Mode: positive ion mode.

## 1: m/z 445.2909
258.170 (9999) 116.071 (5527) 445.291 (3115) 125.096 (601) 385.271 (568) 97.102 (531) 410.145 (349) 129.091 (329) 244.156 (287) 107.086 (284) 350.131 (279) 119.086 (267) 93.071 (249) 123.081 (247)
Ion formula probably C22H41N2O7+. Retention 368 s.
Peak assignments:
  97.102 C7H13+
  116.071 C5H10NO2+
  125.096 C8H13O+
  258.170 C13H24NO4+
  385.271 C20H37N2O5+ (loss of C2H4O2)
  445.291 C22H41N2O7+ precursor

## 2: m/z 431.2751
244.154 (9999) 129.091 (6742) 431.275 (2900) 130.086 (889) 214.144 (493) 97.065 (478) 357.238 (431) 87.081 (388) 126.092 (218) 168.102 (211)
Ion formula probably C21H39N2O7+. Retention 376 s.
Peak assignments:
  97.065 C6H9O+
  129.091 C7H13O2+
  130.086 C6H12NO2+
  214.144 C11H20NO3+
  244.154 C12H22NO4+
  357.238 C18H33N2O5+ (loss of C3H6O2)
  431.275 C21H39N2O7+ precursor

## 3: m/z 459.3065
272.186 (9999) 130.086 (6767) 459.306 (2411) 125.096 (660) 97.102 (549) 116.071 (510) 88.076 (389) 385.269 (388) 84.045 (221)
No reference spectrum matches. Formula: undetermined. Small ions: 130.086 C6H12NO2+, 125.096 C8H13O+, 116.071 C5H10NO2+, 97.102 C7H13+. Retention 419 s.

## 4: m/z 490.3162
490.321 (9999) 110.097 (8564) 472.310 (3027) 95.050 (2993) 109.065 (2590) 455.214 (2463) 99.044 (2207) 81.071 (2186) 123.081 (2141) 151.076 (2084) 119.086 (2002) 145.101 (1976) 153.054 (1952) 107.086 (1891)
Ion formula probably C28H44NO6+. Retention 425 s.
Peak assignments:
  81.071 C6H9+
  95.050 C6H7O+
  99.044 C5H7O2+
  107.086 C8H11+
  109.065 C7H9O+
  110.097 C7H12N+
  119.086 C9H11+
  123.081 C8H11O+
  145.101 C11H13+
  151.076 C9H11O2+
  153.054 C8H9O3+
  490.321 C28H44NO6+ precursor

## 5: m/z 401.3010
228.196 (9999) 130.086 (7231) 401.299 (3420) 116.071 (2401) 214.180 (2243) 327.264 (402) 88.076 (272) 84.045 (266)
Ion formula probably C21H41N2O5+. Another ion of the same compound would help confirm this. Retention 439 s.
Peak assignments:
  116.071 C5H10NO2+
  130.086 C6H12NO2+
  214.180 C12H24NO2+
  228.196 C13H26NO2+
  401.299 C21H41N2O5+ precursor

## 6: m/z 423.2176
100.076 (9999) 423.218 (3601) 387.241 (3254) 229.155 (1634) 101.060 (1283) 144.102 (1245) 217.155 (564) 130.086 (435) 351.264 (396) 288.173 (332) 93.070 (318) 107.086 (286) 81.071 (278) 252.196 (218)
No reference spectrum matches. Formula: undetermined. Mass differences fit HCl to 387.241. Small ions: 144.102 C7H14NO2+, 101.060 C5H9O2+, 100.076 C5H10NO+. Retention 444 s.

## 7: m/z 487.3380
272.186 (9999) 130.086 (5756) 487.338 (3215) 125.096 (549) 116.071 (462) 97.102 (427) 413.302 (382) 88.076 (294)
Ion formula probably C25H47N2O7+. Retention 474 s.
Peak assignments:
  97.102 C7H13+
  116.071 C5H10NO2+
  125.096 C8H13O+
  130.086 C6H12NO2+
  272.186 C14H26NO4+
  487.338 C25H47N2O7+ precursor

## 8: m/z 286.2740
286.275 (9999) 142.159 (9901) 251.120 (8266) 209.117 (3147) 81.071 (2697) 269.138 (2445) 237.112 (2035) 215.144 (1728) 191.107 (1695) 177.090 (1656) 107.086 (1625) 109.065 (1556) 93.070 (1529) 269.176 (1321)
Ion formula probably C17H36NO2+. Retention 494 s.

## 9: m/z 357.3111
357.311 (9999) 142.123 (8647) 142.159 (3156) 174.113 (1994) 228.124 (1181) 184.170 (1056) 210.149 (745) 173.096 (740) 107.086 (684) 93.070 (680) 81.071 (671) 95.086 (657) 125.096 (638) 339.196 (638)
Likely formula C20H40N2O3 ([M+H]+, ion C20H41N2O3+). Class: Carboxylic acids and derivatives. Retention 497 s.
Peak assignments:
  81.071 C6H9+
  93.070 C7H9+
  95.086 C7H11+
  107.086 C8H11+
  125.096 C8H13O+
  142.123 C8H16NO+
  142.159 C9H20N+
  173.096 C12H13O+
  174.113 C8H16NO3+
  184.170 C11H22NO+
  357.311 C20H41N2O3+ precursor

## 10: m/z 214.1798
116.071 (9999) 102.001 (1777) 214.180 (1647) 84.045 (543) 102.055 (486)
Likely formula C12H23NO2 ([M+H]+, ion C12H24NO2+). Retention 564 s.
Peak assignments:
  84.045 C4H6NO+
  102.055 C4H8NO2+
  116.071 C5H10NO2+ (loss of C7H14)
  214.180 C12H24NO2+ precursor

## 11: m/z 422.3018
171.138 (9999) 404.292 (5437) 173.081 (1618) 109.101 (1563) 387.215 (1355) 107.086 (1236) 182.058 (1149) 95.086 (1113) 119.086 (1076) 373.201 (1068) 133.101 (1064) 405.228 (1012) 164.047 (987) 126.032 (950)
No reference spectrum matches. Tentative formulas, best first: C23H40N3O4+ (83% of fragment height). If right, neutral C23H39N3O4, [M+H]+. Assuming C23H40N3O4+: assigned ions: 404.292 C23H38N3O3+, 173.081 C8H13O4+, 171.138 C10H19O2+, 133.101 C10H13+, 119.086 C9H11+, 109.101 C8H13+, 107.086 C8H11+, 95.086 C7H11+. Mass differences fit H2O to 404.292. Retention 595 s.

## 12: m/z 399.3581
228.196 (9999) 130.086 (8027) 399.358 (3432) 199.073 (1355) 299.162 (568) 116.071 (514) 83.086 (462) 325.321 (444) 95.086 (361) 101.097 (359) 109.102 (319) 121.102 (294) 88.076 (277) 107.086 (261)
Likely formula C23H46N2O3 ([M+H]+, ion C23H47N2O3+). This scan alone may not settle the call. Retention 631 s.
Peak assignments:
  83.086 C6H11+
  116.071 C5H10NO2+
  130.086 C6H12NO2+
  228.196 C13H26NO2+
  325.321 C20H41N2O+ (loss of C3H6O2)
  399.358 C23H47N2O3+ precursor

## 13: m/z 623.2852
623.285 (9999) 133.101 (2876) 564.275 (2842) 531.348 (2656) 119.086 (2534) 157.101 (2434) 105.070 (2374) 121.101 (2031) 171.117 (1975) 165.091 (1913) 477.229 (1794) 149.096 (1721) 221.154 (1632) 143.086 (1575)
Ion formula probably C35H43O10+. Retention 697 s.
Peak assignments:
  105.070 C8H9+
  119.086 C9H11+
  121.101 C9H13+
  133.101 C10H13+
  143.086 C11H11+
  149.096 C10H13O+
  157.101 C12H13+
  165.091 C10H13O2+
  171.117 C13H15+
  221.154 C14H21O2+
  477.229 C29H33O6+
  564.275 C33H40O8+•
  623.285 C35H43O10+ precursor

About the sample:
Source given for the study: environmental samples
Mass spectrometer: Q Exactive
Preparation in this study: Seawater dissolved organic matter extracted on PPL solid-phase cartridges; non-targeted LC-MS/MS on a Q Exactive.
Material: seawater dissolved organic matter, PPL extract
Extract: PPL solid-phase extraction
Setting: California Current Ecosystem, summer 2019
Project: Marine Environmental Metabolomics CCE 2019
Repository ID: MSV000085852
